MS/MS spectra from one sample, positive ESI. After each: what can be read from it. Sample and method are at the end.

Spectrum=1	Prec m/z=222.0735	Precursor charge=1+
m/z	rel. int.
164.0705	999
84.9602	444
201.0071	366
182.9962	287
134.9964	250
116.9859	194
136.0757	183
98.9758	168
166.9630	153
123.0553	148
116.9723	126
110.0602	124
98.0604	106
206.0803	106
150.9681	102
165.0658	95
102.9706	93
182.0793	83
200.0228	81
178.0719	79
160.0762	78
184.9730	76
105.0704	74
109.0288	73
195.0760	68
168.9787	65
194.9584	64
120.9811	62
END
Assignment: Ion formula C9H13NNaO4+; adduct and structure open. Another ion of the same compound would help confirm this. Some main peaks are unassigned, so the spectrum may be mixed. RT 4.7 min.

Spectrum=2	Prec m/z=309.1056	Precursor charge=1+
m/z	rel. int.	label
136.0618	999
192.0893	343	C10H12N2O2+•
262.9398	204
174.0787	201	C10H10N2O+•
187.0867	144	C11H11N2O+
175.0867	138	C10H11N2O+
215.0814	131	C12H11N2O2+
167.0815	109	C8H11N2O2+
125.0712	97	C6H9N2O+
202.9400	90
248.9250	76
292.1228	72
191.0812	67	C10H11N2O2+
280.9497	64
181.9663	61
178.0698	60
120.0809	52	C8H10N+
84.0813	51	C5H10N+
108.0449	50	C6H6NO+
266.9344	47
274.1200	45
132.0811	41	C9H10N+
264.1238	41
184.9306	39
291.9440	34
188.9256	33
201.0078	32
84.9606	32
END
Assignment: Best ion formula, uncertain: C12H18N2NaO6+. Another ion of the same compound would help confirm this. Estimated probability 0.84. RT 4.8 min.

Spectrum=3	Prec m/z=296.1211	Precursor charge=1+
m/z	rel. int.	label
109.0287	999	C6H5O2+
154.0483	434	C5H9NNaO3+
266.0749	311	C9H13N3NaO5+
269.1106	264	C10H18N2NaO5+
81.0341	249	C5H5O+
180.0630	161	C7H11NNaO3+
222.0851	119	C8H13N3NaO3+
240.0955	117	C8H15N3NaO4+
226.0682	98	C8H13NNaO5+
237.1347	85
135.0917	64	C8H11N2+
279.1342	57
223.0705	56
163.0483	55	C6H8N2NaO2+
165.0768	53	C6H13O5+
153.0408	51
180.1011	49
122.0712	46	C6H8N3+
126.0551	45	C6H8NO2+
136.0619	40
279.0977	38
127.0496	34
168.0632	33
137.0664	32
238.0874	28
135.0553	28
194.0903	27
237.0849	26
END
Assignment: Likely formula C11H19N3O5 ([M+Na]+, ion C11H19N3NaO5+). A better scan would help confirm this. Estimated probability 0.76. RT 4.8 min.

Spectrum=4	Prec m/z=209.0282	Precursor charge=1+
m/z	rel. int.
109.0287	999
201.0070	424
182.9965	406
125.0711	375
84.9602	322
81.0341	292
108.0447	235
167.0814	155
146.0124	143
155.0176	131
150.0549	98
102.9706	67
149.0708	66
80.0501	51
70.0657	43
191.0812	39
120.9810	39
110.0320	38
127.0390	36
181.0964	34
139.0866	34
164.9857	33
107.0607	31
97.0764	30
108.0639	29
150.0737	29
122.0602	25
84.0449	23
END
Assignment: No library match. No confident formula. Low-mass fragments fit 109.0287 C6H5O2+, 81.0341 C5H5O+. RT 4.8 min.

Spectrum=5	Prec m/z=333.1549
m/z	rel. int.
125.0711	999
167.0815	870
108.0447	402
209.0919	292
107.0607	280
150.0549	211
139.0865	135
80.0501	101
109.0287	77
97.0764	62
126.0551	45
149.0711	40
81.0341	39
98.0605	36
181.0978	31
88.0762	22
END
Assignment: Possibly a dimer of the ion at 167.0815. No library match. No confident formula. Low-mass fragments fit 167.0815 C8H11N2O2+, 150.0549 C8H8NO2+, 139.0865 C7H11N2O+, 125.0711 C6H9N2O+, 109.0287 C6H5O2+, 108.0447 C6H6NO+, 107.0607 C6H7N2+, 97.0764 C5H9N2+. RT 4.9 min.

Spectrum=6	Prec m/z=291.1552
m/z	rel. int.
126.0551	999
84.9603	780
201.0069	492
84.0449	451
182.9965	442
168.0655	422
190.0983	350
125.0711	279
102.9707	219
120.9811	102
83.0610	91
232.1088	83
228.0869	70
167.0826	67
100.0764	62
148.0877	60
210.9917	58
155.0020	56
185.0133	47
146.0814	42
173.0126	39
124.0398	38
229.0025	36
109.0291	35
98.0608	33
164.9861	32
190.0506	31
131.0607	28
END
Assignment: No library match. No confident formula. Low-mass fragments fit 126.0551 C6H8NO2+, 125.0711 C6H9N2O+, 84.0449 C4H6NO+. Possible markers: 84.0449 (glutamate or glutamine fragment). RT 5.0 min.

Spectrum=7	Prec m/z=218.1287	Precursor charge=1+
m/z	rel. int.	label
160.0953	999
201.1038	621
146.0839	591	C9H10N2+•
201.1640	467
159.0920	449	C10H11N2+
159.1168	395
145.1013	388	C11H13+
107.0860	369	C8H11+
177.0878	362
202.1057	349
201.0872	336
121.1014	333	C9H13+
160.0751	306	C10H10NO+
201.0653	258
135.1171	257	C10H15+
119.0857	255	C9H11+
161.1330	225
84.9603	216
95.0858	209	C7H11+
81.0705	202	C6H9+
93.0704	201	C7H9+
173.0706	191	C10H9N2O+
160.0613	173
82.0656	164	C5H8N+
163.1109	150	C9H13N3+•
182.9959	146
91.0545	143	C7H7+
133.1010	142	C10H13+
END
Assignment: Likely formula C12H15N3O ([M+H]+, ion C12H16N3O+). A better scan would help confirm this. Estimated probability 0.88. RT 5.1 min.
Candidates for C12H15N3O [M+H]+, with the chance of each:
- 0.28 N'-[2-(1H-indol-3-yl)ethyl]acetohydrazide, CC(=O)NNCCc1c[nH]c2ccccc12
- 0.16 N-[2-(5-amino-1H-indol-3-yl)ethyl]acetamide, CC(=O)NCCc1c[nH]c2ccc(N)cc12
- 0.56 none of these

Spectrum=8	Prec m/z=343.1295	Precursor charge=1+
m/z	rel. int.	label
284.0914	999	C16H14NO4+
130.0652	928	C9H8N+
343.1278	724	C18H19N2O5+ (precursor)
283.1069	375
158.0600	259	C10H8NO+
149.0709	235	C8H9N2O+
253.0734	198	C15H11NO3+•
107.0607	166	C6H7N2+
325.1145	137
266.0809	119	C16H12NO3+
252.0900	85
233.2271	70
135.1166	58	C10H15+
214.1057	58
208.1080	57
242.0996	57
70.0659	56	C4H8N+
265.0963	56
121.1016	54	C9H13+
253.0968	49	C15H13N2O2+
254.0809	49	C15H12NO3+
237.0791	48
126.0554	47	C6H8NO2+
252.0652	45	C15H10NO3+
251.0816	45	C15H11N2O2+
279.0774	44	C16H11N2O3+
223.0862	43	C14H11N2O+
84.0449	42	C4H6NO+
END
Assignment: Best ion formula, uncertain: C18H19N2O5+. Estimated probability 0.88. RT 5.3 min.

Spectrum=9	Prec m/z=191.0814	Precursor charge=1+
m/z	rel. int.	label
191.0815	999	C10H11N2O2+ (precursor)
149.0710	257	C8H9N2O+
163.0585	154
173.0707	136	C10H9N2O+
131.0605	112	C8H7N2+
145.0759	71	C9H9N2+
150.0550	41	C8H8NO2+
82.0294	40	C4H4NO+
174.0788	40	C10H10N2O+•
132.0683	39	C8H8N2+•
146.0600	32	C9H8NO+
121.0761	26	C7H9N2+
145.1057	26
107.0607	22	C6H7N2+
163.1228	21
122.0604	21	C7H8NO+
173.1081	18
162.0551	16	C9H8NO2+
86.0686	15
120.0810	15	C8H10N+
132.0444	14	C8H6NO+
103.0951	12
107.0859	12	C8H11+
85.0653	12
104.0498	12	C7H6N+
163.0867	12	C9H11N2O+
148.0631	11
91.0547	11	C7H7+
END
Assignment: Likely formula C10H10N2O2 ([M+H]+, ion C10H11N2O2+). Estimated probability 0.82. RT 5.3 min.

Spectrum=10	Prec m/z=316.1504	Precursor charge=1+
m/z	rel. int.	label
167.0815	999	C8H11N2O2+
70.0658	907	C4H8N+
215.1026	791	C9H15N2O4+
203.1028	744	C8H15N2O4+
108.0448	432	C6H6NO+
125.0712	409	C6H9N2O+
86.0970	222	C5H12N+
116.0711	205	C5H10NO2+
137.0709	180	C7H9N2O+
83.0608	166	C4H7N2+
211.1438	125	C11H19N2O2+
84.0450	122	C4H6NO+
173.0925	119	C7H13N2O3+
80.0501	119	C5H6N+
183.1497	109	C10H19N2O+
155.0815	103	C7H11N2O2+
197.0920	101	C9H13N2O3+
173.1282	100	C8H17N2O2+
239.1393	72	C12H19N2O3+
96.0449	65	C5H6NO+
86.0607	57	C4H8NO+
138.0556	57	C7H8NO2+
107.0605	56	C6H7N2+
274.1184	55
179.0820	55	C9H11N2O2+
126.0552	53	C6H8NO2+
298.1425	51
136.0625	49
END
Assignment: Best ion formula, uncertain: C13H22N3O6+. Estimated probability 0.63. RT 5.3 min.

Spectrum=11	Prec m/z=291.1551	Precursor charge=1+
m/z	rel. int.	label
126.0551	999	C6H8NO2+
168.0655	502
84.0450	307	C4H6NO+
228.0867	175	C10H14NO5+
110.0603	173	C6H8NO+
160.0970	140	C7H14NO3+
111.0637	121
125.0711	95	C6H9N2O+
97.0400	80	C4H5N2O+
124.0760	63	C7H10NO+
98.0606	59	C5H8NO+
124.0397	53	C6H6NO2+
190.0989	52
246.0962	47
182.1004	46
142.0864	45	C7H12NO2+
139.0502	37
80.0500	36
291.1538	35	C12H23N2O6+ (precursor)
261.0866	31
98.0434	29
96.0450	28
150.0553	28
210.0762	27
219.0776	27
83.0610	24
70.0657	23
249.0863	23
END
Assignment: Best ion formula, uncertain: C12H23N2O6+. Estimated probability 0.64. RT 5.4 min.

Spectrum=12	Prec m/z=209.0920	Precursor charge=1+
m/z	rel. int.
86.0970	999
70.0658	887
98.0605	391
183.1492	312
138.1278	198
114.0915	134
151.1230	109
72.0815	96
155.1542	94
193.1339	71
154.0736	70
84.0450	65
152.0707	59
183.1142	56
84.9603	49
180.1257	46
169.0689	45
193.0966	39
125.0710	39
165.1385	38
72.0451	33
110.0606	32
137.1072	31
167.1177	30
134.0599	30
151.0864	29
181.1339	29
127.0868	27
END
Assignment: Best ion formula, uncertain: C10H13N2O3+. RT 5.6 min.

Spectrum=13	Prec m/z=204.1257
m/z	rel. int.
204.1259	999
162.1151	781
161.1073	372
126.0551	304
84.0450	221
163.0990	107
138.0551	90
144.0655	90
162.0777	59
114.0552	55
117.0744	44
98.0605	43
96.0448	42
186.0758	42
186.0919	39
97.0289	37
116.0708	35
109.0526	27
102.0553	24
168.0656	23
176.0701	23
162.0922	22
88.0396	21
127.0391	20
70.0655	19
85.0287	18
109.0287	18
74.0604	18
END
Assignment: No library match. No confident formula. Precursor loses C2H2O to 162.1151. Low-mass fragments fit 162.0777 C7H8N5+, 161.1073 C10H13N2+. RT 5.6 min.

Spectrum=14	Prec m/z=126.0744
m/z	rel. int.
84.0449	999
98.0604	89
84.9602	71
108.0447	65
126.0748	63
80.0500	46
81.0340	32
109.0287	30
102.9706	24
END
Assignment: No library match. No confident formula. RT 5.7 min.

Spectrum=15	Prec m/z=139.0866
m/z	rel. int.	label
97.0764	999	C5H9N2+
112.0395	540
80.0501	341	C5H6N+
93.0452	305	C5H5N2+
139.0865	231	C7H11N2O+ (precursor)
111.0443	210
98.0604	204	C5H8NO+
122.0320	105
83.0497	75	C5H7O+
122.0237	53
83.0133	33
95.0496	33
93.0704	33
121.0397	29
96.0528	29
97.0482	29
121.0286	25
83.0608	25
121.0480	21
END
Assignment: Likely formula C7H10N2O ([M+H]+, ion C7H11N2O+). Estimated probability 0.82. RT 5.8 min.

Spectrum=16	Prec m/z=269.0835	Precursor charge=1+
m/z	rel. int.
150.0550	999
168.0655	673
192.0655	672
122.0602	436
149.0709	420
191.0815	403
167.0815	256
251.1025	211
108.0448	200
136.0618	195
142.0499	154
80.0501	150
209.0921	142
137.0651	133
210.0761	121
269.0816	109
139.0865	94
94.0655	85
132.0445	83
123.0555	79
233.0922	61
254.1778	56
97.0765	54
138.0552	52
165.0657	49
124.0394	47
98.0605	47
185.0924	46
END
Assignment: Probably not a sample metabolite as such: calcium adduct ion, CaC13H15N3O+. Estimated probability 0.52. RT 5.8 min.

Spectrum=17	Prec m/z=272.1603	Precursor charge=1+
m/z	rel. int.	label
115.0869	999	C5H11N2O+
86.0970	666	C5H12N+
143.0813	617	C6H11N2O2+
132.1018	588	C6H14NO2+
238.0976	407
203.1386	275	C9H19N2O3+
215.0812	269
256.1078	263
197.0707	244
196.0872	211
198.0551	201
72.0813	130	C4H10N+
187.0859	82	C11H11N2O+
118.0654	80	C8H8N+
173.0708	77	C10H9N2O+
157.1336	75	C8H17N2O+
84.0450	68	C4H6NO+
129.1024	63	C6H13N2O+
214.0975	60
169.0764	60	C11H9N2+
126.0553	57	C6H8NO2+
154.0875	50
232.1093	45
144.0451	45	C9H6NO+
170.0604	44
116.0706	42	C5H10NO2+
145.0766	42	C9H9N2+
127.0586	40
END
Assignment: Best ion formula, uncertain: C12H22N3O4+. Estimated probability 0.61. RT 5.8 min.

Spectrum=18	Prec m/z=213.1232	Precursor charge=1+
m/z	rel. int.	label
86.0970	999	C5H12N+
198.1125	817
70.0658	375	C4H8N+
173.0921	316	C7H13N2O3+
84.0449	311	C4H6NO+
155.0813	240	C7H11N2O2+
116.0710	139	C5H10NO2+
197.0932	133	C9H13N2O3+
189.0432	131
111.0554	109	C5H7N2O+
72.0814	97	C4H10N+
169.1338	93	C9H17N2O+
104.0709	92	C4H10NO2+
171.0327	91
127.0867	89	C6H11N2O+
130.0500	83	C5H8NO3+
98.0605	71	C5H8NO+
173.0708	64
187.0871	58
137.0710	53	C7H9N2O+
96.0448	50	C5H6NO+
144.0764	43
156.0655	40
138.0552	36
197.1081	32
207.0544	27
105.0702	25
102.0557	24
END
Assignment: Likely formula C10H16N2O3 ([M+H]+, ion C10H17N2O3+). Estimated probability 0.80. RT 5.9 min.

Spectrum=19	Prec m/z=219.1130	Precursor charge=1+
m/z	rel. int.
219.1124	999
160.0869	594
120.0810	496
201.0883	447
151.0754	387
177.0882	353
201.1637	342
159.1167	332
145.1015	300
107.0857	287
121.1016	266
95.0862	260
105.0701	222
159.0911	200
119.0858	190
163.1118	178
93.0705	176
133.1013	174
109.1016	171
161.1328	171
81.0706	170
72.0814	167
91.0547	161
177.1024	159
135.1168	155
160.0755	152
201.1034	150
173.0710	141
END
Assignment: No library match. No confident formula. Precursor loses H2O to 201.1034, C2H2O to 177.1024, C2H6O to 173.0710, C2H4O2 to 159.0911. Low-mass fragments fit 163.1118 C11H15O+, 160.0869 C9H10N3+, 160.0755 C10H10NO+, 145.1015 C11H13+, 135.1168 C10H15+, 133.1013 C10H13+, 121.1016 C9H13+, 120.0810 C8H10N+, 119.0858 C9H11+, 109.1016 C8H13+, 107.0857 C8H11+, 105.0701 C8H9+, 93.0705 C7H9+, 91.0547 C7H7+. Possible markers: 120.0810 (phenylalanine immonium), 91.0547 (benzyl or tropylium). RT 6.0 min.

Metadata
MS platform: Q Exactive
This injection: run type: medium control; medium: YMS; extract: methanol
Project: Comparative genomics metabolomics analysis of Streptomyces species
